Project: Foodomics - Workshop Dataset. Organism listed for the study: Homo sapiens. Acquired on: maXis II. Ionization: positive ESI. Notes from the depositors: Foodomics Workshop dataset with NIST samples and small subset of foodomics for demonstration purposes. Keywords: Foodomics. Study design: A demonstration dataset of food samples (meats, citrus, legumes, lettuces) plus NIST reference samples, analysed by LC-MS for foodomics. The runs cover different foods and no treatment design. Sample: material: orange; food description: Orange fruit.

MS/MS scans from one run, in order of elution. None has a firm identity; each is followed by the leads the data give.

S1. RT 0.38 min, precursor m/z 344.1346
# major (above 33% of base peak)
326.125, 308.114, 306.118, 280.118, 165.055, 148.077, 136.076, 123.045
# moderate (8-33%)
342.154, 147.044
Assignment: Mass differences fit H2O to 326.125, 2 H2O to 308.114. Fragment formulas: 326.125 C15H20NO7+, 308.114 C15H18NO6+, 165.055 C9H9O3+, 148.077 C9H10NO+, 136.076 C8H10NO+, 123.045 C7H7O2+. Composition C15H22NO8+; not identified further.

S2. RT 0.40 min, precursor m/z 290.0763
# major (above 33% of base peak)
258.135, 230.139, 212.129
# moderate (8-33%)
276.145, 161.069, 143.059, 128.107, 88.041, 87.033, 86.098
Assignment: Small ions: 88.041 C3H6NO2+. Formula: undetermined. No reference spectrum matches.

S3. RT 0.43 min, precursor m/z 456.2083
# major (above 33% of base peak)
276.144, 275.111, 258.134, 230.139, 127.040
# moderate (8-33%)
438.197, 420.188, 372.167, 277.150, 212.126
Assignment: Mass differences fit 2 H2O to 420.188, C6H12O6 to 276.144. Peaks explained: 420.188 C18H30NO10+, 372.167 C17H26NO8+, 258.134 C12H20NO5+, 230.139 C11H20NO4+, 127.040 C6H7O3+. Ion C18H34NO12+, likely [M+H]+ of C18H33NO12; structure open.
Possible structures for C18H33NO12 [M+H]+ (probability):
CC(C)CC(NCC1(O)OCC(O)C(OC2OC(CO)C(O)C(O)C2O)C1O)C(=O)O 23%
CC(C)CC(NCC1(O)OC(CO)C(OC2OC(CO)C(O)C(O)C2O)C1O)C(=O)O 13%
none of these 64%

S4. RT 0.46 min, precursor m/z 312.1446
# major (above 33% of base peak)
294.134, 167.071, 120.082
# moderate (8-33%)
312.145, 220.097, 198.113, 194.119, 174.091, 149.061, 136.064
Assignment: Mass differences fit H2O to 294.134. Fragment formulas: 294.134 C15H20NO5+, 167.071 C9H11O3+. Ion C15H22NO6+, likely [M+H]+ of C15H21NO6; structure open.

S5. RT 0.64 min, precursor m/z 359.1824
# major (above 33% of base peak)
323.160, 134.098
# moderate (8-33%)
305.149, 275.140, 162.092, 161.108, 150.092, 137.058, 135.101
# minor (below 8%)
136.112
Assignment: Fragment formulas: 275.140 C15H19N2O3+, 162.092 C10H12NO+, 150.092 C9H12NO+, 134.098 C9H12N+. Ion C16H27N2O7+, likely [M+H]+ of C16H26N2O7; structure open.
Possible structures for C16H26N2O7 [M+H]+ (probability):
O=Cc1ccc(CO)n1CCCCNCC(=O)C(O)C(O)C(O)CO (in silico) 15%
none of these 85%

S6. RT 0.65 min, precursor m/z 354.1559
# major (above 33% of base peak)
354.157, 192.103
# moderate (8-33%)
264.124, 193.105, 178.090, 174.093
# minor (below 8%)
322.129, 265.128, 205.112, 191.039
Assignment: Mass differences fit CH4O to 322.129, C6H10O5 to 192.103, C6H12O6 to 174.093. Main product ions: 264.124 C14H18NO4+, 192.103 C11H14NO2+. Tentative composition C17H24NO7+.

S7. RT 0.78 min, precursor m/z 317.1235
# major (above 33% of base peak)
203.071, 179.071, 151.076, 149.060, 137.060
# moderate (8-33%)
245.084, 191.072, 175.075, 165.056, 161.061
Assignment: Mass differences fit C6H12O6 to 137.060. Assigned ions: 203.071 C12H11O3+, 149.060 C9H9O2+, 137.060 C8H9O2+. Tentatively Hydroxytyrosol 1-O-glucoside, OCC1OC(OCCc2ccc(O)c(O)c2)C(O)C(O)C1O or a related isomer (C14H20O8, [M+H]+).
Possible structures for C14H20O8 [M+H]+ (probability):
Hydroxytyrosol 1-O-glucoside, OCC1OC(OCCc2ccc(O)c(O)c2)C(O)C(O)C1O 11%
none of these 89%

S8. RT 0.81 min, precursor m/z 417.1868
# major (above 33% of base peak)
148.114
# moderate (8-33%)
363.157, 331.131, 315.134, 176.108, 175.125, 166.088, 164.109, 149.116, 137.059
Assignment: Small ions: 148.114 C10H14N+. Formula: undetermined. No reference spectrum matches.

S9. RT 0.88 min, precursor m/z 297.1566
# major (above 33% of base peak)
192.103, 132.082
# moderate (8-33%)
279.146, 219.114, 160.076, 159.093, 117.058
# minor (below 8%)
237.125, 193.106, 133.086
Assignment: Main product ions: 192.103 C11H14NO2+, 132.082 C9H10N+. Tentative composition C13H21N4O4+.
Possible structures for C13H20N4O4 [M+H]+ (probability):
COC(=O)C(CCCNC(=N)N)n1c(C=O)ccc1CO (in silico) 15%
none of these 85%

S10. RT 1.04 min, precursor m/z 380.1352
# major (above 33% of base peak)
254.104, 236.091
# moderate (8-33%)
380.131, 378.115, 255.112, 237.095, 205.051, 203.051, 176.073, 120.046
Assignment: Assigned ions: 254.104 C12H16NO5+, 205.051 C11H9O4+, 120.046 C7H6NO+. Tentative composition C18H22NO8+.

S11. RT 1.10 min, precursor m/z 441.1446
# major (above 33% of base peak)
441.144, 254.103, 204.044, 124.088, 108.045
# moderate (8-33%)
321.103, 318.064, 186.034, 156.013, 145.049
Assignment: Fragments: 318.064 C15H12NO7+, 124.088 C6H10N3+, 108.045 C6H6NO+. [M+H]+ of C18H24N4O7S, probably Cc1cc(C)nc(NS(=O)(=O)c2ccc(NC3OC(CO)C(O)C(O)C3O)cc2)n1.
Possible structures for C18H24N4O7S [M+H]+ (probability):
Cc1cc(C)nc(NS(=O)(=O)c2ccc(NC3OC(CO)C(O)C(O)C3O)cc2)n1 76%
none of these 24%

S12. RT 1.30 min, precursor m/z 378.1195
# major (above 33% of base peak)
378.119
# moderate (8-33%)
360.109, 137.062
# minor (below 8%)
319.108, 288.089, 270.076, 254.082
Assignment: Mass differences fit H2O to 360.109. Assigned ions: 360.109 C18H18NO7+, 254.082 C15H12NO3+. Ion C18H20NO8+, likely [M+H]+ of C18H19NO8; structure open.

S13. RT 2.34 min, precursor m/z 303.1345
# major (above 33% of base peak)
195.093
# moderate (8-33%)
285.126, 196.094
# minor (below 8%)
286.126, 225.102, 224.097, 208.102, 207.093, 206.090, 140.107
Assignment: Peaks explained: 285.126 C16H17N2O3+, 195.093 C13H11N2+, 140.107 C8H14NO+. Tentatively Aspergillspin B, OCC(O)C(O)CC(O)c1nccc2c1[nH]c1ccccc12 (C16H18N2O4, [M+H]+).
Possible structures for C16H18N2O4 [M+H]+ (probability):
Aspergillspin B, OCC(O)C(O)CC(O)c1nccc2c1[nH]c1ccccc12 63%
none of these 37%

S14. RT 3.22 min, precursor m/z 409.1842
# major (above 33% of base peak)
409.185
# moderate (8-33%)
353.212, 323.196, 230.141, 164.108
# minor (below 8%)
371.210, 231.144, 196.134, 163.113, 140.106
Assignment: Small ions: 164.108 C10H14NO+, 163.113 C11H15O+. Formula: undetermined. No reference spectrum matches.

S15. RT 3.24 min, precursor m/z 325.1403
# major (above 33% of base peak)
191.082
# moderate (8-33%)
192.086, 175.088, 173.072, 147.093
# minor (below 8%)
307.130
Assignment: Main product ions: 191.082 C10H11N2O2+, 175.088 C10H11N2O+, 173.072 C10H9N2O+, 147.093 C9H11N2+. [M+H]+ of C15H20N2O6, probably Quinoxalinedione + 2Methyl +, Cc1cc2[nH]c(=O)c(=O)n(CC(O)C(O)C(O)CO)c2cc1C.
Possible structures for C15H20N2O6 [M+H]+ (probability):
Quinoxalinedione + 2Methyl +, Cc1cc2[nH]c(=O)c(=O)n(CC(O)C(O)C(O)CO)c2cc1C 79%
Cc1cc2[nH]c(=O)c(=O)[nH]c2c(CC(O)C(O)C(O)CO)c1C 5%
none of these 16%

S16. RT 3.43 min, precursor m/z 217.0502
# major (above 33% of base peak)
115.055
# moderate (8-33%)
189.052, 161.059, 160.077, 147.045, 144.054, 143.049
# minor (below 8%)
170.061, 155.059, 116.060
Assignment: Mass differences fit C2H2O3 to 143.049. Tentative composition C12H9O4+. This spectrum alone may not be enough to confirm it.

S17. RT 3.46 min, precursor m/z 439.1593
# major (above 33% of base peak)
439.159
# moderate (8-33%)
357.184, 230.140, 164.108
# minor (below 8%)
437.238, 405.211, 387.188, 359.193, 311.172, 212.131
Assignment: Mass differences fit HPO3 to 359.193. Small ions: 164.108 C10H14NO+. Formula: undetermined. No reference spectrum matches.

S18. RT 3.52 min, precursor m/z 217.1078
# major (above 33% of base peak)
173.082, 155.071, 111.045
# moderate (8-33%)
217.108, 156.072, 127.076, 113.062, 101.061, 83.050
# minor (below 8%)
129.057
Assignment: Assigned ions: 173.082 C8H13O4+, 155.071 C8H11O3+, 111.045 C6H7O2+, 83.050 C5H7O+. Tentatively Lactone G (AA-DEG), O=C1CCCCC(=O)OCCOCCO1 (C10H16O5, [M+H]+).
Possible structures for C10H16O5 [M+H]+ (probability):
Lactone G (AA-DEG), O=C1CCCCC(=O)OCCOCCO1 61%
none of these 39%

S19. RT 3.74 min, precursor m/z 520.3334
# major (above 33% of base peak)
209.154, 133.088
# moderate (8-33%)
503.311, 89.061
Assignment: Fragments: 503.311 C22H47O12+, 209.154 C13H21O2+, 89.061 C4H9O2+. Composition C22H50NO12+; not identified further. Likely class: Organooxygen compounds.

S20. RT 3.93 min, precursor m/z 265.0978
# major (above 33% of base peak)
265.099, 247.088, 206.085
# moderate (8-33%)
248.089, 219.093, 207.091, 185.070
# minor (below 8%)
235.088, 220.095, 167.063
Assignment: Mass differences fit H2O to 247.088, CH2O2 to 219.093. Tentative composition C16H13N2O2+. This spectrum alone may not be enough to confirm it.
Possible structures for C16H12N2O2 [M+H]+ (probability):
Perlolyrine, OCc1ccc(-c2nccc3c2[nH]c2ccccc23)o1 29%
[2-(9H-pyrido[3,4-b]indol-1-yl)furan-3-yl]methanol, OCc1ccoc1-c1nccc2c1[nH]c1ccccc12 19%
OCc1ccc(-c2nccc3[nH]c4ccccc4c23)o1 5%
none of these 47%

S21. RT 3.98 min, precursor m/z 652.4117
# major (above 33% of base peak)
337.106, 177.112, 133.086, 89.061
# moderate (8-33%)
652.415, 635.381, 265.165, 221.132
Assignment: Fragments: 265.165 C12H25O6+, 133.086 C6H13O3+, 89.061 C4H9O2+. Tentatively HO-PEG14-OH, OCCOCCOCCOCCOCCOCCOCCOCCOCCOCCOCCOCCOCCOCCO (C28H58O15, [M+NH4]+).
Possible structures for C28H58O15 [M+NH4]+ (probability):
HO-PEG14-OH, OCCOCCOCCOCCOCCOCCOCCOCCOCCOCCOCCOCCOCCOCCO 58%
none of these 42%

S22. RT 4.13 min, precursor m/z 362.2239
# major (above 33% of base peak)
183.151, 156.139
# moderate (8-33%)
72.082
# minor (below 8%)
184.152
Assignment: Tentative formulas, best first: C23H28N3O+ (score 0.86, explains 69%). The first would be C23H27N3O as [M+H]+. Assuming C23H28N3O+: peaks explained: 183.151 C10H19N2O+, 156.139 C9H18NO+. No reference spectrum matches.

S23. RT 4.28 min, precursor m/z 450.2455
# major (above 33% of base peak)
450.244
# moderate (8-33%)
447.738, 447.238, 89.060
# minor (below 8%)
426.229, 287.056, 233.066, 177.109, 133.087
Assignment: Small ions: 133.087 C6H13O3+, 89.060 C4H9O2+. Formula: undetermined. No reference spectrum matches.

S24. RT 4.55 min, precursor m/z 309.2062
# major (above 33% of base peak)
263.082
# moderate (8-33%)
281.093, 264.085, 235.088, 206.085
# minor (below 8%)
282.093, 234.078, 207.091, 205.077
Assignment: Tentative composition C18H29O4+. This spectrum alone may not be enough to confirm it. Much of the strong signal is not assigned to this ion.

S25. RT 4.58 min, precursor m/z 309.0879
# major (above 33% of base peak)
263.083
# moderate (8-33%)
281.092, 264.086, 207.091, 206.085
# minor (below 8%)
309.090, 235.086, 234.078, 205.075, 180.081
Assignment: Mass differences fit CH2O2 to 263.083. Fragments: 281.092 C16H13N2O3+, 263.083 C16H11N2O2+, 180.081 C13H10N+. [M+H]+ of C17H12N2O4, probably Flazin, O=C(O)c1cc2c([nH]c3ccccc32)c(-c2ccc(CO)o2)n1.
Possible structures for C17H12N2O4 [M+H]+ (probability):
Flazin, O=C(O)c1cc2c([nH]c3ccccc32)c(-c2ccc(CO)o2)n1 81%
none of these 19%

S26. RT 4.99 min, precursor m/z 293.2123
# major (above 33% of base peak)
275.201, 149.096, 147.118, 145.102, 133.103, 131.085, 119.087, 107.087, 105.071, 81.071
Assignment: Mass differences fit H2O to 275.201. Assigned ions: 275.201 C18H27O2+, 133.103 C10H13+. Ion C18H29O3+, likely [M+H]+ of C18H28O3; structure open.
Possible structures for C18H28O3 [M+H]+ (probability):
10-OPDA, CCC=CCC1C=CC(=O)C1CCCCCCCC(=O)O 11%
8-[3-oxo-2-[(E)-pent-2-enyl]cyclopenten-1-yl]octanoic acid, CCC=CCC1=C(CCCCCCCC(=O)O)CCC1=O 11%
none of these 78%

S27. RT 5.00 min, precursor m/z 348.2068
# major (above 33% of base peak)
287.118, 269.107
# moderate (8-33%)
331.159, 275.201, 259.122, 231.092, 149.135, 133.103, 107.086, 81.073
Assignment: Small ions: 107.086 C8H11+. Formula: undetermined. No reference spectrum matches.

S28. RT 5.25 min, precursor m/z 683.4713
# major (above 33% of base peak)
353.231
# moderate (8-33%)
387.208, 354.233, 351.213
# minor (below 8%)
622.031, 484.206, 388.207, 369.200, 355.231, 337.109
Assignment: Tentative composition C36H68NaO10+.

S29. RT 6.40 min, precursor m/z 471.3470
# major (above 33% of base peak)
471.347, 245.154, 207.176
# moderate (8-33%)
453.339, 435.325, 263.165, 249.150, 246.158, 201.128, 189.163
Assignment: Mass differences fit H2O to 453.339, 2 H2O to 435.325. Ion C30H47O4+, likely [M+H]+ of C30H46O4; structure open. Likely class: Prenol lipids.

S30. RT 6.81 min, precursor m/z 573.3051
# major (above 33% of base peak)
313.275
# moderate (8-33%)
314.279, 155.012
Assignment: Peaks explained: 313.275 C19H37O3+, 155.012 C3H8O5P+. Probably LPI 16:0, C25H49O12P, as [M+H]+.
